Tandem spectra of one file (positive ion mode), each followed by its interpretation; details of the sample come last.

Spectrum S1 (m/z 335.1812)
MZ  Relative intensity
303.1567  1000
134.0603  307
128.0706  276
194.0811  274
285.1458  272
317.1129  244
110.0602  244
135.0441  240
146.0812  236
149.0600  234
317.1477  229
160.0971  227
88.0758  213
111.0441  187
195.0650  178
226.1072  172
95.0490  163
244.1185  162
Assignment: Ion formula probably C14H27N2O7+. Another ion of the same compound would help confirm this. (p = 0.73). Observed at 1.2 min.
Annotated peaks: 88.0758 C4H10NO+; 95.0490 C6H7O+; 110.0602 C6H8NO+; 111.0441 C6H7O2+; 128.0706 C6H10NO2+; 134.0603 C8H8NO+; 135.0441 C8H7O2+; 146.0812 C6H12NO3+; 149.0600 C9H9O2+; 160.0971 C7H14NO3+; 226.1072 C11H16NO4+; 244.1185 C11H18NO5+; 285.1458 C13H21N2O5+; 317.1477 C14H23NO7+•

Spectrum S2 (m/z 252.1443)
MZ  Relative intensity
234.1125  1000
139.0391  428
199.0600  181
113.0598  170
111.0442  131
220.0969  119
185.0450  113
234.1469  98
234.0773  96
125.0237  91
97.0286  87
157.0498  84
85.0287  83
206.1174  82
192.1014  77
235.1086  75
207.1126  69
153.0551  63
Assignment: Ion formula C10H22NO6+; adduct and structure open. Another ion of the same compound would help confirm this. Observed at 1.8 min.

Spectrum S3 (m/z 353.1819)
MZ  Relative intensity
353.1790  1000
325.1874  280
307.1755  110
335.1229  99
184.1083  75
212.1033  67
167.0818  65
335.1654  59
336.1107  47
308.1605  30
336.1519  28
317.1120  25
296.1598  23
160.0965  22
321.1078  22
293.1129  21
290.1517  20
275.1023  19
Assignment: Mass differences fit CO to 325.1874, CH3NO to 308.1605. Fragments with one fitting formula: 167.0818 C8H11N2O2+. Observed at 2.0 min.

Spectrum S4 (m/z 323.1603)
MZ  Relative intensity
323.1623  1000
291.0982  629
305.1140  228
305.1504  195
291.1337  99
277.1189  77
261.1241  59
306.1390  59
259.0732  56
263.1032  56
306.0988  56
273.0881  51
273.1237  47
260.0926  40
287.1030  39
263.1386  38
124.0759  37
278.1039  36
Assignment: Ion formula probably C16H23N2O5+. The call may need more than this one scan. Observed at 2.8 min.

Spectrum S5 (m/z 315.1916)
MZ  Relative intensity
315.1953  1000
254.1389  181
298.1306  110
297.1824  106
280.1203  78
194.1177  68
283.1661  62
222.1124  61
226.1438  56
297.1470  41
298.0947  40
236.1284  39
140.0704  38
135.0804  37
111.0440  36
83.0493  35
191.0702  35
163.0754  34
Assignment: Mass differences fit H2O to 297.1824, CH4O to 283.1661. Fragments with one fitting formula: 140.0704 C7H10NO2+, 135.0804 C9H11O+, 111.0440 C6H7O2+, 83.0493 C5H7O+. Observed at 3.0 min.

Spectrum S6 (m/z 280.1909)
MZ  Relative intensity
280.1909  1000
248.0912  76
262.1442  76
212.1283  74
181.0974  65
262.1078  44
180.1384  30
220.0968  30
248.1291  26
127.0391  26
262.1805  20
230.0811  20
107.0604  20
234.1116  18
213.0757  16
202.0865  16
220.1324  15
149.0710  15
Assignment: Mass differences fit H2O to 262.1805, C5H8 to 212.1283. Fragments with one fitting formula: 127.0391 C6H7O3+. Observed at 3.3 min.

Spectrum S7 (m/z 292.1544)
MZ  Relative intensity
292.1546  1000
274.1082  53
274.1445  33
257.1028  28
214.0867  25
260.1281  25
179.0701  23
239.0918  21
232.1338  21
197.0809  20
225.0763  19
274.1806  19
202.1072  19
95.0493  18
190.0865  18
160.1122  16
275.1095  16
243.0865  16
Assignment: C16H22NO4+; most likely C16H21NO4 as [M+H]+. No structure assigned. (p = 0.75). Observed at 3.4 min.
Annotated peaks: 95.0493 C6H7O+; 160.1122 C11H14N+; 179.0701 C10H11O3+; 190.0865 C11H12NO2+; 197.0809 C10H13O4+; 202.1072 C9H16NO4+; 214.0867 C13H12NO2+; 232.1338 C14H18NO2+; 260.1281 C15H18NO3+; 274.1445 C16H20NO3+; 292.1546 C16H22NO4+ precursor

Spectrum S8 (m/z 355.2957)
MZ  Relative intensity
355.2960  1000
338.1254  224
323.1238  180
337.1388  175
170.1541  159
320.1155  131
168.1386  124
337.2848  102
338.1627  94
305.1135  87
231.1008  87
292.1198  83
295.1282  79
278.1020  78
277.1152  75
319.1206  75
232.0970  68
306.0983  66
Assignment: Mass differences fit H2O to 337.2848. Fragments with one fitting formula: 170.1541 C10H20NO+, 168.1386 C10H18NO+. Observed at 3.8 min.

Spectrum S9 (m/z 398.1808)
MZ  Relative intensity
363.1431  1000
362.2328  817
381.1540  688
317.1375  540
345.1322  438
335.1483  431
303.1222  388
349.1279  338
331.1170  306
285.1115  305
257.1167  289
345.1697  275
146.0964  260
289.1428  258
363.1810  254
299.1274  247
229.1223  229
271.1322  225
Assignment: Ion formula C19H28NO8+; adduct and structure open. (p = 1.00). Observed at 5.4 min.
Annotated peaks: 229.1223 C15H17O2+; 257.1167 C16H17O3+; 271.1322 C17H19O3+; 285.1115 C17H17O4+; 289.1428 C17H21O4+; 299.1274 C18H19O4+; 303.1222 C17H19O5+; 335.1483 C18H23O6+; 349.1279 C18H21O7+; 381.1540 C19H25O8+

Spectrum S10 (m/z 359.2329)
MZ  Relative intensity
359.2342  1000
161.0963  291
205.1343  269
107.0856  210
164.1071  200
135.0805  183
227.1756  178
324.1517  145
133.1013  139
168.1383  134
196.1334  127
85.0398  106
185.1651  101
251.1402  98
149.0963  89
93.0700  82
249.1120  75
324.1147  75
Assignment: Ion formula probably C21H31N2O3+. (p = 0.75). Observed at 5.4 min.
Annotated peaks: 85.0398 C3H5N2O+; 93.0700 C7H9+; 107.0856 C8H11+; 133.1013 C10H13+; 135.0805 C9H11O+; 149.0963 C10H13O+; 161.0963 C11H13O+; 164.1071 C10H14NO+; 168.1383 C10H18NO+; 185.1651 C10H21N2O+; 196.1334 C11H18NO2+; 205.1343 C12H17N2O+; 227.1756 C12H23N2O2+; 251.1402 C13H19N2O3+; 359.2342 C21H31N2O3+ precursor

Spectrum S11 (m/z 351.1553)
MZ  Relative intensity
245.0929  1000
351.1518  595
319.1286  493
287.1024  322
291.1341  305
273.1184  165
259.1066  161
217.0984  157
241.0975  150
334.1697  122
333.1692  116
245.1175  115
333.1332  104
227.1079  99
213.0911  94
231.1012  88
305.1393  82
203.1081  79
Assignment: Mass differences fit CH4O to 319.1286, C2H4O2 to 291.1341. Candidate ion formulas, none certain: C17H23N2O6+, score 0.77. Top candidate: [M+H]+ of C17H22N2O6. Assuming C17H23N2O6+: peaks explained: 319.1286 C16H19N2O5+, 291.1341 C15H19N2O4+, 287.1024 C15H15N2O4+, 245.1175 C15H17O3+, 245.0929 C13H13N2O3+, 241.0975 C14H13N2O2+, 231.1012 C14H15O3+, 227.1079 C15H15O2+, 217.0984 C12H13N2O2+, 213.0911 C14H13O2+. Observed at 6.0 min.

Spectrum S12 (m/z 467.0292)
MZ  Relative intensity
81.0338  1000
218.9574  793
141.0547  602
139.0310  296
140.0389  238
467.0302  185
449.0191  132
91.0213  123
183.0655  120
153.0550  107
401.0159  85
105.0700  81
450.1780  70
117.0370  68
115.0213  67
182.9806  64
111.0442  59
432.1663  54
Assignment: Mass differences fit H2O to 449.0191. Fragments with one fitting formula: 153.0550 C8H9O3+, 141.0547 C7H9O3+, 111.0442 C6H7O2+, 105.0700 C8H9+, 81.0338 C5H5O+. Observed at 6.1 min.

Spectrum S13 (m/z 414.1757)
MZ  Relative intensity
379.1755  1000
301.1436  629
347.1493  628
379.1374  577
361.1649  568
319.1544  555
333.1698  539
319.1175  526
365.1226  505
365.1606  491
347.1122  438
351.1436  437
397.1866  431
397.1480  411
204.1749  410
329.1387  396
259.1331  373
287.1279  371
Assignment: Ion formula C19H28NO9+; adduct and structure open. (p = 1.00). Observed at 6.3 min.
Annotated peaks: 204.1749 C14H22N+; 259.1331 C16H19O3+; 287.1279 C17H19O4+; 301.1436 C18H21O4+; 319.1175 C17H19O6+; 319.1544 C18H23O5+; 347.1122 C18H19O7+; 351.1436 C18H23O7+; 365.1226 C18H21O8+

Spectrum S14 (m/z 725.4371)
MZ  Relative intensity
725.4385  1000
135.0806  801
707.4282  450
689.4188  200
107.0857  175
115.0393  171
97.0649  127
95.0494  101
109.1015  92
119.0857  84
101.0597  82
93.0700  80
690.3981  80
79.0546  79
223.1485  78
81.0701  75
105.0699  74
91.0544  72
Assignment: Mass differences fit H2O to 707.4282. Candidate ion formulas, none certain: C41H61N2O9+, score 0.80. Top candidate: [M+H]+ of C41H60N2O9. Assuming C41H61N2O9+: peaks explained: 707.4282 C41H59N2O8+, 689.4188 C41H57N2O7+, 223.1485 C17H19+, 135.0806 C9H11O+, 119.0857 C9H11+, 115.0393 C5H7O3+, 109.1015 C8H13+, 107.0857 C8H11+, 105.0699 C8H9+, 101.0597 C5H9O2+, 97.0649 C6H9O+, 95.0494 C6H7O+, 93.0700 C7H9+, 91.0544 C7H7+, 81.0701 C6H9+, 79.0546 C6H7+. Observed at 6.4 min.

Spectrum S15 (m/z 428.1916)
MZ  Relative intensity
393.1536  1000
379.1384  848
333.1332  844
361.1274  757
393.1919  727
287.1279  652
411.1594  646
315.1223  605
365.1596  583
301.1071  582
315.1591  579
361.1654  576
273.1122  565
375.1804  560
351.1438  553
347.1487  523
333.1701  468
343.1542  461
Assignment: C20H30NO9+; most likely C20H26O9 as [M+NH4]+. No structure assigned. (p = 0.95). Observed at 6.6 min.
Annotated peaks: 287.1279 C17H19O4+; 301.1071 C17H17O5+; 315.1223 C18H19O5+; 315.1591 C19H23O4+; 333.1332 C18H21O6+; 333.1701 C19H25O5+; 347.1487 C19H23O6+; 351.1438 C18H23O7+; 365.1596 C19H25O7+; 379.1384 C19H23O8+

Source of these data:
Source given for the study: Ocean Environmental Samples
Instrument: Q Exactive
Run details: method: Q Exactive LC-MS
Dataset: 220420 PlumesBlooms EnvMetabOrbi
